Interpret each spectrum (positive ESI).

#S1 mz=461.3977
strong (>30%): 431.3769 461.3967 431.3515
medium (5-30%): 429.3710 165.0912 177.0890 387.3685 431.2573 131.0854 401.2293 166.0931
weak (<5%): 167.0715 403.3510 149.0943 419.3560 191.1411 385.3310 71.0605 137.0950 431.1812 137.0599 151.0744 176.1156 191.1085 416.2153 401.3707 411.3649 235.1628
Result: Composition C30H53O3+; not identified further. A better scan would help confirm this. Elutes at 5.5 min.

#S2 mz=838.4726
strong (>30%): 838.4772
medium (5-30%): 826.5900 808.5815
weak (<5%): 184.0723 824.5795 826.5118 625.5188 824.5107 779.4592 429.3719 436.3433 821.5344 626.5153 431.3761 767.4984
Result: Tentative composition C48H69KN3O7+. This ion alone may not settle the call. Elutes at 5.4 min.

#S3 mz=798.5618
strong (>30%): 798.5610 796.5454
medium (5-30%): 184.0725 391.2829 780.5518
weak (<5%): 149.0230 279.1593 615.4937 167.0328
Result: Tentative composition C44H81NO9P+. Elutes at 5.3 min.

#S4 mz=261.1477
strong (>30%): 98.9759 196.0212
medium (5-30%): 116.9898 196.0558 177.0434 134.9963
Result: Tentative composition C16H21O3+. This ion alone may not settle the call. Elutes at 5.2 min.

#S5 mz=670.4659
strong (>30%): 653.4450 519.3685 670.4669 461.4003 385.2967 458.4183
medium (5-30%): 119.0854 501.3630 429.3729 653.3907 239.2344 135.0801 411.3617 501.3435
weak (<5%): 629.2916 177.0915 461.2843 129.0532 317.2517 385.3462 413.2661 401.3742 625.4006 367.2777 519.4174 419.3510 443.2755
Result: Tentative composition C40H64NO7+. Elutes at 5.2 min.
Peaks:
  119.0854: C9H11+
  135.0801: C9H11O+
  177.0915: C11H13O2+
  385.2967: C25H39NO2+•
  411.3617: C29H47O+
  429.3729: C29H49O2+
  458.4183: C27H56NO4+
  461.4003: C30H53O3+
  519.3685: C31H51O6+ (loss of C9H13NO)
  670.4669: C40H64NO7+ (precursor)

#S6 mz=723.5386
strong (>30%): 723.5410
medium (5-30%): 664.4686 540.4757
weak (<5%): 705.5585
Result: Likely formula C39H77N2O6P ([M+Na]+, ion C39H77N2NaO6P+). Likely class: Sphingolipids. Elutes at 5.3 min.
Peaks:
  664.4686: C36H68NNaO6P+ (loss of C3H9N)
  723.5410: C39H77N2NaO6P+ (precursor)

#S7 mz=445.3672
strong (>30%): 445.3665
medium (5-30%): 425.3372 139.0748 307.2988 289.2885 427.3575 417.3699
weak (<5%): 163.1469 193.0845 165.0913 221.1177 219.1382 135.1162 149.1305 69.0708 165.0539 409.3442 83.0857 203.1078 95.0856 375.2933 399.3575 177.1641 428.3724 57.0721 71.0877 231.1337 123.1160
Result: Composition C29H49O3+; not identified further. Elutes at 5.1 min.
Peaks:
  69.0708: C5H9+
  83.0857: C6H11+
  95.0856: C7H11+
  123.1160: C9H15+
  135.1162: C10H15+
  139.0748: C8H11O2+
  165.0539: C9H9O3+
  165.0913: C10H13O2+
  177.1641: C13H21+
  219.1382: C14H19O2+
  221.1177: C13H17O3+
  289.2885: C21H37+ (loss of C8H12O3)
  307.2988: C21H39O+ (loss of C8H10O2)
  409.3442: C29H45O+ (loss of 2 H2O)
  427.3575: C29H47O2+ (loss of H2O)
  445.3665: C29H49O3+ (precursor)

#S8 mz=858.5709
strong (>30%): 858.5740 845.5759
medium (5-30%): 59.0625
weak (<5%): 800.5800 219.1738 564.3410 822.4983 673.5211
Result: Tentative composition C50H76N5O7+. This ion alone may not settle the call. Elutes at 5.3 min.

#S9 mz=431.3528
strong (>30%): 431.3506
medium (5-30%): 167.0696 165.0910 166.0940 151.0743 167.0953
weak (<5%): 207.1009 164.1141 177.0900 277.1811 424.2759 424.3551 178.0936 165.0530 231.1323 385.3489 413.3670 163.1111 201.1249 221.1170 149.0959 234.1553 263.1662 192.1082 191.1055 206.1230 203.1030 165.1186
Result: Mass differences fit CH2O2 to 385.3489. Small ions: 149.0959 C10H13O+. No confident formula. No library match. Elutes at 5.5 min.

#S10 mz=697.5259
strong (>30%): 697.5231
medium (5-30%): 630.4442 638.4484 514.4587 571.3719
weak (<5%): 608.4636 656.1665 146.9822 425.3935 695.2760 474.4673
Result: Composition C37H75N2NaO6P+; not identified further. Elutes at 5.2 min.
Peaks:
  514.4587: C32H61NNaO2+ (loss of C5H14NO4P)
  638.4484: C34H66NNaO6P+ (loss of C3H9N)
  697.5231: C37H75N2NaO6P+ (precursor)

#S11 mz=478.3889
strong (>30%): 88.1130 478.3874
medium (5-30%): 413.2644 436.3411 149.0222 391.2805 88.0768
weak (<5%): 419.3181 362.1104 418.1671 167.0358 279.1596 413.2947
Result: Tentative composition C29H52NO4+. Likely class: Steroids and steroid derivatives. A better scan would help confirm this. Elutes at 5.1 min.
Peaks:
  88.1130: C5H14N+
  436.3411: C26H46NO4+ (loss of C3H6)
  478.3874: C29H52NO4+ (precursor)

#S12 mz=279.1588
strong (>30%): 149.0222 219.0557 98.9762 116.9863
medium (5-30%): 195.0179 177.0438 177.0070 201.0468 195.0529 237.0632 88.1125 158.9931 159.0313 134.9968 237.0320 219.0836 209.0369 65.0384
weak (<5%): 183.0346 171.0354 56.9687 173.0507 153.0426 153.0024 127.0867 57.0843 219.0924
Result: Likely formula C16H22O4 ([M+H]+, ion C16H23O4+). Much of the strong signal is not assigned to this ion. Elutes at 5.1 min.

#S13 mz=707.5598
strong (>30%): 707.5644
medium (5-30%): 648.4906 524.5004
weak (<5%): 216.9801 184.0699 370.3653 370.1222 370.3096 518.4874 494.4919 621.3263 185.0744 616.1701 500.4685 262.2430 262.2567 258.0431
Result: Tentative composition C38H78N2O7P+. The selected precursor is its M+2 isotope peak. Elutes at 5.3 min.

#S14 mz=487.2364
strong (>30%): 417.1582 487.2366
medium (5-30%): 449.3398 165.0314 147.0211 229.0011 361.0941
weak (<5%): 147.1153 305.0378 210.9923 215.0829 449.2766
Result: Likely formula C24H40O6P2 ([M+H]+, ion C24H41O6P2+). Elutes at 5.2 min.
Peaks:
  147.0211: C5H8O3P+
  417.1582: C19H31O6P2+ (loss of C5H10)
  487.2366: C24H41O6P2+ (precursor)
Possible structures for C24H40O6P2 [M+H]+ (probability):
  CC(C)(C)COP1OCC2(CO1)COP(Oc1ccc(C(C)(C)C)cc1C(C)(C)C)OC2 (in silico), p=20%
  something else, p=80%

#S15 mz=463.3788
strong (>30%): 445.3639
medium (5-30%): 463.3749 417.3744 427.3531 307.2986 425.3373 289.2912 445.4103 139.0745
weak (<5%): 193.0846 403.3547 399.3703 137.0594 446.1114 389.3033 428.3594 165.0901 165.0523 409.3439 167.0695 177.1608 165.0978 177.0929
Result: Tentative composition C29H51O4+. This ion alone may not settle the call. Elutes at 5.1 min.

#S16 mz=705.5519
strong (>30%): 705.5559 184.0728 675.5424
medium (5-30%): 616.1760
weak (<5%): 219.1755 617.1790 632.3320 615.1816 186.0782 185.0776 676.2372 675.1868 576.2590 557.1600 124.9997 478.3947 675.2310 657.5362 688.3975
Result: Tentative composition C38H78N2O7P+. Elutes at 5.3 min.
Peaks:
  184.0728: C5H15NO4P+
  675.5424: C37H76N2O6P+ (loss of CH2O)
  705.5559: C38H78N2O7P+ (precursor)

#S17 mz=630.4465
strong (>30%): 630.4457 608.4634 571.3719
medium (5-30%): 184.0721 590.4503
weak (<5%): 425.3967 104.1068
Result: Tentative composition C32H66NNaO7P+. Elutes at 5.2 min.

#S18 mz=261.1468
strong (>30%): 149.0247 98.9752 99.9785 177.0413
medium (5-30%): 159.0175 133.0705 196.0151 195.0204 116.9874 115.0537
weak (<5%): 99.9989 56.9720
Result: Tentative composition C16H21O3+. This ion alone may not settle the call. Much of the strong signal is not assigned to this ion. Elutes at 5.5 min.

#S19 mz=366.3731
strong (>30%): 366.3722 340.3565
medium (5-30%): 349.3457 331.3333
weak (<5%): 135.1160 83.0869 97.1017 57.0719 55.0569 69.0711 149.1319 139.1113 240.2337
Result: A weak lead: FA 24:1 amide, C24H47NO, [M+H]+. Elutes at 5.4 min.
Peaks:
  135.1160: C10H15+
  340.3565: C22H46NO+ (loss of C2H2)
  349.3457: C24H45O+ (loss of NH3)
  366.3722: C24H48NO+ (precursor)

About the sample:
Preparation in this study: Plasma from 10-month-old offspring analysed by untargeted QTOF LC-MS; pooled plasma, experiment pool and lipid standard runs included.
Run type: pooled QC
Data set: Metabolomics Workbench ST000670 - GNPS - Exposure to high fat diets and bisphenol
